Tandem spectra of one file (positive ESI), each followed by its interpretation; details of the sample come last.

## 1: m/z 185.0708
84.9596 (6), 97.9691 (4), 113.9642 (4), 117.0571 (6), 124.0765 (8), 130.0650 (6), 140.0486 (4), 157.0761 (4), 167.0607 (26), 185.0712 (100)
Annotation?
Ion C11H9N2O+, likely [M+H]+ of C11H8N2O; structure open. Retention 12.2 min.
Peaks:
- 185.0712 C11H9N2O+ precursor
- 167.0607 C11H7N2+ (loss of H2O)
- 157.0761 C10H9N2+ (loss of CO)
- 130.0650 C9H8N+ (loss of C2HNO)
- 117.0571 C8H7N+•

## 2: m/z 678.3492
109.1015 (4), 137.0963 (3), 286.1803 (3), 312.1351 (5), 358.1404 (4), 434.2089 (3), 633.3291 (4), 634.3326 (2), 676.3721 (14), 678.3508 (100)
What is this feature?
Mass differences fit CH3NO to 633.3291. Low-mass fragments fit 137.0963 C9H13O+, 109.1015 C8H13+. Retention 11.8 min.

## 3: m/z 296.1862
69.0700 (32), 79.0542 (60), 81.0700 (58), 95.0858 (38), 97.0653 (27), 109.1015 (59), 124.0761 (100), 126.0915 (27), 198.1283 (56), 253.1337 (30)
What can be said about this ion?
Ion formula probably C16H26NO4+. Retention 12.0 min.
Peaks:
- 198.1283 C14H16N+ (loss of C2H10O4)
- 126.0915 C7H12NO+
- 124.0761 C7H10NO+
- 109.1015 C8H13+
- 97.0653 C6H9O+
- 95.0858 C7H11+
- 81.0700 C6H9+
- 79.0542 C6H7+
- 69.0700 C5H9+

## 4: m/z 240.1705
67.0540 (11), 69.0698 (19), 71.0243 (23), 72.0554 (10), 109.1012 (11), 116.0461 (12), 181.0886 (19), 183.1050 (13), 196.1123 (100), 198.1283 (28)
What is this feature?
Low-mass fragments fit 109.1012 C8H13+, 72.0554 C2H6N3+, 71.0243 C2H3N2O+, 69.0698 C5H9+, 67.0540 C5H7+. Retention 12.0 min.

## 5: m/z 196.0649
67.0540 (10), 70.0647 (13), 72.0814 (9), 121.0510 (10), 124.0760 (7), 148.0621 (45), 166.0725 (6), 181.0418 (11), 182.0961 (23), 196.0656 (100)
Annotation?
Ion C7H10N5S+, likely [M+H]+ of C7H9N5S; structure open. Retention 12.0 min.
Peaks:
- 196.0656 C7H10N5S+ precursor
- 181.0418 C6H7N5S+•
- 148.0621 C6H6N5+ (loss of CH4S)
- 121.0510 C5H5N4+ (loss of C2H5NS)
- 70.0647 C4H8N+

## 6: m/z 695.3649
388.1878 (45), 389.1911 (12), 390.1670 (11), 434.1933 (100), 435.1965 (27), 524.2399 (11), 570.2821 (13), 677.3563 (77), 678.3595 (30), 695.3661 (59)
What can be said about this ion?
Formula candidates: C40H52N2NaO7+ (score 0.74, explains 86%). If right, neutral C40H52N2O7, [M+Na]+. Assuming C40H52N2NaO7+: assigned ions: 677.3563 C40H50N2NaO6+, 570.2821 C33H41NNaO6+, 524.2399 C31H35NNaO5+, 434.1933 C24H29NNaO5+, 390.1670 C22H25NNaO4+, 388.1878 C23H27NNaO3+. Mass differences fit H2O to 677.3563. Retention 11.8 min.

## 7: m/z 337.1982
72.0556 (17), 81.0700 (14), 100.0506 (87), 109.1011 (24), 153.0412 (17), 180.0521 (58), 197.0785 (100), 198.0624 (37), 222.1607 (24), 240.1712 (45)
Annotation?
Formula candidates: C15H25N6O3+ (score 0.23, explains 91%). Low-mass fragments fit 109.1011 C8H13+, 100.0506 C3H6N3O+, 81.0700 C6H9+, 72.0556 C2H6N3+. Retention 12.1 min.

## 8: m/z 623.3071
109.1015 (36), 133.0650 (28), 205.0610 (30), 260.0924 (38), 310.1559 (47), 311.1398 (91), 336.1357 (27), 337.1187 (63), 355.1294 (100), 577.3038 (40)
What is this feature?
Ion C33H43N4O8+, likely [M+H]+ of C33H42N4O8; structure open. Retention 12.2 min.
Peaks:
- 577.3038 C32H41N4O6+ (loss of CH2O2)
- 355.1294 C19H19N2O5+
- 337.1187 C19H17N2O4+
- 336.1357 C19H18N3O3+
- 311.1398 C18H19N2O3+
- 310.1559 C18H20N3O2+
- 260.0924 C14H14NO4+
- 205.0610 C10H9N2O3+
- 133.0650 C9H9O+
- 109.1015 C8H13+

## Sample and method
Sample origin: Streptomyces
Instrument: maXis
Preparation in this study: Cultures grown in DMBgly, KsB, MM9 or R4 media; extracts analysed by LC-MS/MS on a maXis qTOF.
Run details: strain: SW4; medium: R4
Project: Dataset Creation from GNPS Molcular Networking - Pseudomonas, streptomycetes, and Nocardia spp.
Tags: paired omics, Pseudomonas, Nocardia, Streptomycetes
